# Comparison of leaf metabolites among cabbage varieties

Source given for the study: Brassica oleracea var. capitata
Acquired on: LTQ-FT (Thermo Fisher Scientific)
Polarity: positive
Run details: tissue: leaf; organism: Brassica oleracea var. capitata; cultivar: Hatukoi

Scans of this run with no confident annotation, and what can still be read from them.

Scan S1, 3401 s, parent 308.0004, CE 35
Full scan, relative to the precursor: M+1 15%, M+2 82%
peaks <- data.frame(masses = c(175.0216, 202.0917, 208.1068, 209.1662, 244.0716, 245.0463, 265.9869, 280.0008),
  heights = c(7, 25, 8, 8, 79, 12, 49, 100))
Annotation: Likely inorganic or metal-containing ion. A better scan would help confirm this.

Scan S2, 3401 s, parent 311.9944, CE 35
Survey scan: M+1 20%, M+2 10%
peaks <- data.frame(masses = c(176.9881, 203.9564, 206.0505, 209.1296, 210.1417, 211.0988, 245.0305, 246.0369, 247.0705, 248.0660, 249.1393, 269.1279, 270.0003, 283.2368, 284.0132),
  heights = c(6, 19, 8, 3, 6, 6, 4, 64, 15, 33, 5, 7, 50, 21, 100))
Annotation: Likely inorganic or metal-containing ion. A better scan would help confirm this.

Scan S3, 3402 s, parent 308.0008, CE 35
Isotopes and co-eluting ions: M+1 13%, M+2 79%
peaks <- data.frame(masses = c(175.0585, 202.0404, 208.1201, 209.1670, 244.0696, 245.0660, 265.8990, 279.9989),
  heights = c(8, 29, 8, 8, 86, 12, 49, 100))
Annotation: Likely inorganic or metal-containing ion. A better scan would help confirm this.

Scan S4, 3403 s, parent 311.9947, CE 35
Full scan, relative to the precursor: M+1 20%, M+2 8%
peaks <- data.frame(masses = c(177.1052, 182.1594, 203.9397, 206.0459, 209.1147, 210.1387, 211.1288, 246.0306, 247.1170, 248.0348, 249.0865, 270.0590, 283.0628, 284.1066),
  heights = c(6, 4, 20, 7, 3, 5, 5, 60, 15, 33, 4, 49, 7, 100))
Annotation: Likely inorganic or metal-containing ion. A better scan would help confirm this.

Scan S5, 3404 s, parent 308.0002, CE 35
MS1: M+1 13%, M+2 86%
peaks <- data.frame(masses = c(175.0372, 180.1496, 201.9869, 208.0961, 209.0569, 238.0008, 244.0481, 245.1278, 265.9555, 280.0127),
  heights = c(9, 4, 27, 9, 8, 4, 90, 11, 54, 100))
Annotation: Likely inorganic or metal-containing ion. A better scan would help confirm this.

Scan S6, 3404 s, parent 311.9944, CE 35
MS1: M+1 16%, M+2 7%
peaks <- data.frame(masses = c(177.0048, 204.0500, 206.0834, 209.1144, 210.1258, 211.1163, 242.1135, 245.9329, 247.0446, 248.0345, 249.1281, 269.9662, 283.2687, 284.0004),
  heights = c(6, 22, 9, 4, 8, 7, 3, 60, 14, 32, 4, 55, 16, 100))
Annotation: Likely inorganic or metal-containing ion. A better scan would help confirm this.

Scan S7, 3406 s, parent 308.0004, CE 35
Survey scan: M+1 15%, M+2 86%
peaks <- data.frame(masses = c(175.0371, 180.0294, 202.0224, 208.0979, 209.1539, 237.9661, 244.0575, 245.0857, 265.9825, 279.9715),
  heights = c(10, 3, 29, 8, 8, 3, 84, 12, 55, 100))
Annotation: Likely inorganic or metal-containing ion. A better scan would help confirm this.

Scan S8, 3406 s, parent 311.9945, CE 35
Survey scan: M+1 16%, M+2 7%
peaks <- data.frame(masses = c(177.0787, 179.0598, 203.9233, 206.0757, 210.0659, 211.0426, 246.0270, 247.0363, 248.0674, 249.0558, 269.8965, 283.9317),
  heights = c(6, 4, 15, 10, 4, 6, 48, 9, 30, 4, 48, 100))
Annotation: Likely inorganic or metal-containing ion.

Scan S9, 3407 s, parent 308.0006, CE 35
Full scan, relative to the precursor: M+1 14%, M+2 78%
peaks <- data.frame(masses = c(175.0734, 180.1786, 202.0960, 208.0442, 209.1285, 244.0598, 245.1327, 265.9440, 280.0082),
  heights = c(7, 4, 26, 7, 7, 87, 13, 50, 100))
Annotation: Likely inorganic or metal-containing ion. A better scan would help confirm this.

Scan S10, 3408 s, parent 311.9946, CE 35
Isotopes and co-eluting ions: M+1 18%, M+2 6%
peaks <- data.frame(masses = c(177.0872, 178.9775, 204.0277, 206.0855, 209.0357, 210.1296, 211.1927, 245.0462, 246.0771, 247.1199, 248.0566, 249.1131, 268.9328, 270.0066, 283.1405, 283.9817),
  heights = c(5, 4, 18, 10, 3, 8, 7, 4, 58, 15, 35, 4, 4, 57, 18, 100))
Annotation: Likely inorganic or metal-containing ion. A better scan would help confirm this.

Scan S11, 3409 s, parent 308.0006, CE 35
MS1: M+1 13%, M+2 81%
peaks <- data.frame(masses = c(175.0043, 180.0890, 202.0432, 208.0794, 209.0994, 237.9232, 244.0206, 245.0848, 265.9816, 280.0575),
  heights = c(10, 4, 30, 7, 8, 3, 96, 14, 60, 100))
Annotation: Likely inorganic or metal-containing ion. A better scan would help confirm this.

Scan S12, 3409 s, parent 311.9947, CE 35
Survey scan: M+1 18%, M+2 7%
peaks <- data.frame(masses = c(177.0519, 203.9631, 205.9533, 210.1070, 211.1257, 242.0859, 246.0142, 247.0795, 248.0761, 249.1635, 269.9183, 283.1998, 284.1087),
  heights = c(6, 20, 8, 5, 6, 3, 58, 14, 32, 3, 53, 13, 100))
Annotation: Likely inorganic or metal-containing ion. A better scan would help confirm this.

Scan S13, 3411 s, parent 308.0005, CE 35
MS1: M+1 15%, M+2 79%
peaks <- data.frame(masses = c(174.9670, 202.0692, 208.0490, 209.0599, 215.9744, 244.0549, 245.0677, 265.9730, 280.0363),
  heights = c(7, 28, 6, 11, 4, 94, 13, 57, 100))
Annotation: Likely inorganic or metal-containing ion. A better scan would help confirm this.

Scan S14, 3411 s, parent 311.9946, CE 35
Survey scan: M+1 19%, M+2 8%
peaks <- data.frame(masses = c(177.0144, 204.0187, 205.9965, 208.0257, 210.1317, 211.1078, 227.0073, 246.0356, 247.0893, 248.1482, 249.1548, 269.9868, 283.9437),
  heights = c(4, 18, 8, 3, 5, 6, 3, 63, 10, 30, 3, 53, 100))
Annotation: Likely inorganic or metal-containing ion. A better scan would help confirm this.

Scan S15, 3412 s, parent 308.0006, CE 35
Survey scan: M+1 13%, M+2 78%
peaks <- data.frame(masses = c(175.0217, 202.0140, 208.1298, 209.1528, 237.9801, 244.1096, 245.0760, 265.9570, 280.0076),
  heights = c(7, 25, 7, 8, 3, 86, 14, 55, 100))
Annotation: Likely inorganic or metal-containing ion. A better scan would help confirm this.

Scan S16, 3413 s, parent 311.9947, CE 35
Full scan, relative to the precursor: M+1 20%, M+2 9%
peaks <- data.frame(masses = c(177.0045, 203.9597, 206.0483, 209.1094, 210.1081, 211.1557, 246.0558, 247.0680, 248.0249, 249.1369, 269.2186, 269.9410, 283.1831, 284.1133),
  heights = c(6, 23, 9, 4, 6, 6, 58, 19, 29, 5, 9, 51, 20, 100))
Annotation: Likely inorganic or metal-containing ion. A better scan would help confirm this.

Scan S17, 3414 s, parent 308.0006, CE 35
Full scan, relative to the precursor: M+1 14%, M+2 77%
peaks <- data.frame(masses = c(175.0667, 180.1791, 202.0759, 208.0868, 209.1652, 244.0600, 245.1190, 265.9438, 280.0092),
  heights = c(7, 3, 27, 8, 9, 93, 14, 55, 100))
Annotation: Likely inorganic or metal-containing ion. A better scan would help confirm this.

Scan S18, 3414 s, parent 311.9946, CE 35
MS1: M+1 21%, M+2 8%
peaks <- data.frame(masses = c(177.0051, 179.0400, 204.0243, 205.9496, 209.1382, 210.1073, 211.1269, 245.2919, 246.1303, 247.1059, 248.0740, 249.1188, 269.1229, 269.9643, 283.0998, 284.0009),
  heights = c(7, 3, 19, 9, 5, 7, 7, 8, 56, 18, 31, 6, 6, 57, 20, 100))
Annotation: Likely inorganic or metal-containing ion. A better scan would help confirm this.

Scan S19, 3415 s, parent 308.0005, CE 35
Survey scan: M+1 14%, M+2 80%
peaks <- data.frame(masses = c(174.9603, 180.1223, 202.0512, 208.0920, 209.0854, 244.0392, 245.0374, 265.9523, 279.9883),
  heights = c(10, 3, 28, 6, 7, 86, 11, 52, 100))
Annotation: Likely inorganic or metal-containing ion. A better scan would help confirm this.

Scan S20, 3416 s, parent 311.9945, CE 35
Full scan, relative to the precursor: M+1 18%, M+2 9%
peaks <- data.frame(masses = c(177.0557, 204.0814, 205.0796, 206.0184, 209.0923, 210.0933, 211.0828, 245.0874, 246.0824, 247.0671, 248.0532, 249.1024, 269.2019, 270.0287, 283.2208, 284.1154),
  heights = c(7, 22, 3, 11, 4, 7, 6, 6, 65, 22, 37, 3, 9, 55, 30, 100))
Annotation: Likely inorganic or metal-containing ion. A better scan would help confirm this.

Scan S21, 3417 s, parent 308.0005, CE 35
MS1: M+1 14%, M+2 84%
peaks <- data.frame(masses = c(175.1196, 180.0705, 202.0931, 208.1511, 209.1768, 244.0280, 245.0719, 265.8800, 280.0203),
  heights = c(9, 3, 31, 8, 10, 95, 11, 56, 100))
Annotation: Likely inorganic or metal-containing ion. A better scan would help confirm this.

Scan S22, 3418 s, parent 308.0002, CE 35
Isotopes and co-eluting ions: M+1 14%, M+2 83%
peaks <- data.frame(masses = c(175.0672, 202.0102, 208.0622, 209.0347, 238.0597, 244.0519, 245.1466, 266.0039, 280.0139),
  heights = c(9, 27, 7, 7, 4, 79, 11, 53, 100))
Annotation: Likely inorganic or metal-containing ion. A better scan would help confirm this.

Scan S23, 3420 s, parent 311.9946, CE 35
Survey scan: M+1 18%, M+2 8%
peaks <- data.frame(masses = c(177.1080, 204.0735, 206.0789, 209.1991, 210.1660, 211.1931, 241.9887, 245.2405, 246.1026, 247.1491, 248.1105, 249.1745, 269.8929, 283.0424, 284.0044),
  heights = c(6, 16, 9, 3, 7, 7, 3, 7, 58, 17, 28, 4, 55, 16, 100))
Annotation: Likely inorganic or metal-containing ion. A better scan would help confirm this.
